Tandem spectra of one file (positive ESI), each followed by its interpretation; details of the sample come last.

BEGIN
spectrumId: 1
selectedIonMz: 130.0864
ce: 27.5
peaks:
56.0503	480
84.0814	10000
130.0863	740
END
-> C6H12NO2+; most likely C6H11NO2 as [M+H]+. No structure assigned. (p = 0.86).
Peaks:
m/z 56.0503 C3H6N+ loss of C3H6O2
m/z 84.0814 C5H10N+ loss of CH2O2
m/z 130.0863 C6H12NO2+ (precursor)
Possible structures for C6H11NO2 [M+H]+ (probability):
Pipecolic acid, O=C(O)C1CCCCN1 (23%)
2-(aziridin-1-yl)butanoic acid, CCC(C(=O)O)N1CC1 (4%)
other (73%)

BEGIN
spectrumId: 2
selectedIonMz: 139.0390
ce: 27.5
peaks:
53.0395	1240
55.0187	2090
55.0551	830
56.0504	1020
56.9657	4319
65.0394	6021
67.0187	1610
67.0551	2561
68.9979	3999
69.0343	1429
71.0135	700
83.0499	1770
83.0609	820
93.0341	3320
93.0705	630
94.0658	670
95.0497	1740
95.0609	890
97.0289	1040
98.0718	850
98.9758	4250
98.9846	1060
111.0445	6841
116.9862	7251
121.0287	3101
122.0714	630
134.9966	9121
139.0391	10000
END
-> C7H7O3+; most likely C7H6O3 as [M+H]+. No structure assigned. (p = 0.78).
Peaks:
m/z 53.0395 C4H5+ loss of C3H2O3
m/z 55.0187 C3H3O+ loss of C4H4O2
m/z 55.0551 C4H7+ loss of C3O3
m/z 65.0394 C5H5+ loss of C2H2O3
m/z 67.0187 C4H3O+ loss of C3H4O2
m/z 67.0551 C5H7+ loss of C2O3
m/z 68.9979 C3HO2+ loss of C4H6O
m/z 69.0343 C4H5O+ loss of C3H2O2
m/z 71.0135 C3H3O2+ loss of C4H4O
m/z 83.0499 C5H7O+ loss of C2O2
m/z 93.0341 C6H5O+ loss of CH2O2
m/z 95.0497 C6H7O+ loss of CO2
m/z 97.0289 C5H5O2+ loss of C2H2O
m/z 111.0445 C6H7O2+ loss of CO
m/z 121.0287 C7H5O2+ loss of H2O
m/z 139.0391 C7H7O3+ (precursor)

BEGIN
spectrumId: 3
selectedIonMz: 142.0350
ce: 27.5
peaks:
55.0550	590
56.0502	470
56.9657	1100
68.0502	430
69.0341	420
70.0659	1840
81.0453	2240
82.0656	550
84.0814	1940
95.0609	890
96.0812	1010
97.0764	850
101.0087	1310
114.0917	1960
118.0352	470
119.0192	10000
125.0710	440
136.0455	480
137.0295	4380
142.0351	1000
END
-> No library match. Formula: undetermined.

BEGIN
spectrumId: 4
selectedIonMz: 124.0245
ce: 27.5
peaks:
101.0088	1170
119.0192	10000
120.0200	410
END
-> Likely magnesium adduct ion: MgC4H6NO2+. (p = 0.91).

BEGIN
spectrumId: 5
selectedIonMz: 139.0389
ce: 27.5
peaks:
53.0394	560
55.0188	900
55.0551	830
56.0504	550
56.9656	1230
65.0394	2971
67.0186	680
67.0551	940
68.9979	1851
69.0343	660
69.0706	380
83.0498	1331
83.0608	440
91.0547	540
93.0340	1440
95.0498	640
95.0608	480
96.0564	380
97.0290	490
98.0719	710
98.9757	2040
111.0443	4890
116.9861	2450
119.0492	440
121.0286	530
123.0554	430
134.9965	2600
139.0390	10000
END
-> C7H7O3+; most likely C7H6O3 as [M+H]+. No structure assigned. (p = 0.80).
Peaks:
m/z 53.0394 C4H5+ loss of C3H2O3
m/z 55.0188 C3H3O+ loss of C4H4O2
m/z 55.0551 C4H7+ loss of C3O3
m/z 65.0394 C5H5+ loss of C2H2O3
m/z 67.0186 C4H3O+ loss of C3H4O2
m/z 67.0551 C5H7+ loss of C2O3
m/z 68.9979 C3HO2+ loss of C4H6O
m/z 69.0343 C4H5O+ loss of C3H2O2
m/z 83.0498 C5H7O+ loss of C2O2
m/z 93.0340 C6H5O+ loss of CH2O2
m/z 95.0498 C6H7O+ loss of CO2
m/z 97.0290 C5H5O2+ loss of C2H2O
m/z 111.0443 C6H7O2+ loss of CO
m/z 121.0286 C7H5O2+ loss of H2O
m/z 139.0390 C7H7O3+ (precursor)
Possible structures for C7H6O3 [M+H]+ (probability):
3,6-dihydroxycyclohepta-2,4,6-trien-1-one, O=c1cc(O)ccc(O)c1 (28%)
2-hydroxy-5-methylcyclohexa-2,5-diene-1,4-dione, CC1=CC(=O)C(O)=CC1=O (9%)
other (63%)

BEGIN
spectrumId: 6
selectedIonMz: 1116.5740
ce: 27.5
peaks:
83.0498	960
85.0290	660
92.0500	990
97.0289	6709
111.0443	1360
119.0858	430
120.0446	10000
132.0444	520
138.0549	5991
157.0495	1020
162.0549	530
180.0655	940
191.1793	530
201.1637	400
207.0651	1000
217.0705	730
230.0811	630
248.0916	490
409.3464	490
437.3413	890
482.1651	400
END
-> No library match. Formula: undetermined. By mass alone: 157.0495 C7H9O4+, 138.0549 C7H8NO2+, 111.0443 C6H7O2+, 97.0289 C5H5O2+, 92.0500 C6H6N+.

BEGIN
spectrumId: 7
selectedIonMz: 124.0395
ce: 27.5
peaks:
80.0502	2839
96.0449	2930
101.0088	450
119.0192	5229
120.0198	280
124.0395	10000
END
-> Likely nicotinic acid, O=C(O)c1cccnc1 (C6H5NO2, [M+H]+). Likely class: Pyridines and derivatives. (p = 0.86).
Peaks:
m/z 80.0502 C5H6N+ loss of CO2
m/z 96.0449 C5H6NO+ loss of CO
m/z 124.0395 C6H6NO2+ (precursor)
Possible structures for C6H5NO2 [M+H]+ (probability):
nicotinic acid, O=C(O)c1cccnc1 (86%)
1,4-dihydrofuro[3,4-b]pyrrol-6-one, O=C1OCc2cc[nH]c21 (4%)
other (10%)

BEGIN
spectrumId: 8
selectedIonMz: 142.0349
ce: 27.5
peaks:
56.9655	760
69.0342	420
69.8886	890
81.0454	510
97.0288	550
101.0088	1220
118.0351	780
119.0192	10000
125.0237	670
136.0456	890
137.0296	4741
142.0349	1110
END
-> Likely magnesium adduct ion: MgC4H8NO3+. (p = 0.95).

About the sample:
Source given for the study: Albizia julibrissin
Acquired on: Q Exactive
Dataset: Reference metabolome of Albizia julibrissin, several tissues, redundant spectra removed
